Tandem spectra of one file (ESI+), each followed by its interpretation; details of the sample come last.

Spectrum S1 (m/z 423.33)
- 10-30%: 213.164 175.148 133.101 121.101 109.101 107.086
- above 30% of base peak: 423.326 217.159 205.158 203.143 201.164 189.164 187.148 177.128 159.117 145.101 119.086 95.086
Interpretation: Low-mass fragments fit 159.117 C12H15+, 145.101 C11H13+, 119.086 C9H11+, 109.101 C8H13+, 107.086 C8H11+, 95.086 C7H11+. No formula scored well. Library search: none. Eluted at 4.4 min.

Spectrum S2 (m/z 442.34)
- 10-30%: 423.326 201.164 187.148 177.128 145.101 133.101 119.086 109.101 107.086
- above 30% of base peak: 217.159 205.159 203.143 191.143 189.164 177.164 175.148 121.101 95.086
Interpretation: C29H45O3+; most likely C29H44O3 as [M+H]+. No structure assigned. What was isolated is the M+1 isotope of that ion. (p = 0.82). Eluted at 4.4 min.

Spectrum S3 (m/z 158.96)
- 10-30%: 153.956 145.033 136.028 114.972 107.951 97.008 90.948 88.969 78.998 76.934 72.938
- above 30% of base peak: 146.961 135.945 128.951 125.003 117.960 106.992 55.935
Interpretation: Reads as inorganic or metal-containing ion. (p = 0.80). Eluted at 4.4 min.

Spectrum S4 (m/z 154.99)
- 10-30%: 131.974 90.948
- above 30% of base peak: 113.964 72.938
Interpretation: Reads as inorganic or metal-containing ion. (p = 0.80). Eluted at 4.4 min.

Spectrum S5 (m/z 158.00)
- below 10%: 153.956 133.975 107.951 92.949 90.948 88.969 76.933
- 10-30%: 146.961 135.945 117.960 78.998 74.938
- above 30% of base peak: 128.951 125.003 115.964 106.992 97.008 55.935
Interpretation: Reads as inorganic or metal-containing ion. (p = 0.80). Eluted at 4.5 min.

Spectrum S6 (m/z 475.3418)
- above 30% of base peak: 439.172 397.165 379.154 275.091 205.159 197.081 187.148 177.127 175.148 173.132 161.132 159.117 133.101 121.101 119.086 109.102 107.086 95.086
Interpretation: Low-mass fragments fit 173.132 C13H17+, 161.132 C12H17+, 159.117 C12H15+, 119.086 C9H11+, 109.102 C8H13+, 107.086 C8H11+, 95.086 C7H11+. No formula scored well. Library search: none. Eluted at 4.5 min.

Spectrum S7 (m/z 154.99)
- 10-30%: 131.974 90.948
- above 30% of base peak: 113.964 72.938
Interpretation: Reads as inorganic or metal-containing ion. (p = 0.80). Eluted at 4.5 min.

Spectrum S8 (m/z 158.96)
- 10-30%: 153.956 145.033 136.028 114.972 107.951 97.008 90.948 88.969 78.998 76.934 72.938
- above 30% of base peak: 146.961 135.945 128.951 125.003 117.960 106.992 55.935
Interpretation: Reads as inorganic or metal-containing ion. (p = 0.80). Eluted at 4.5 min.

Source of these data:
Organism or sample type: Euphorbiaceae
Instrument: Q-Exactive Plus
Preparation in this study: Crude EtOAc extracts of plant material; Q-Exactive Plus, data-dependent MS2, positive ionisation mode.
Extract: ethyl acetate
Method: Q-Exactive Plus, ddMS2, positive mode
Setting: New Caledonia
Material: plant crude extract
Study: New Caledonian Euphorbiaceae part1
Keywords: euphorbiaceae, new-caledonia
MassIVE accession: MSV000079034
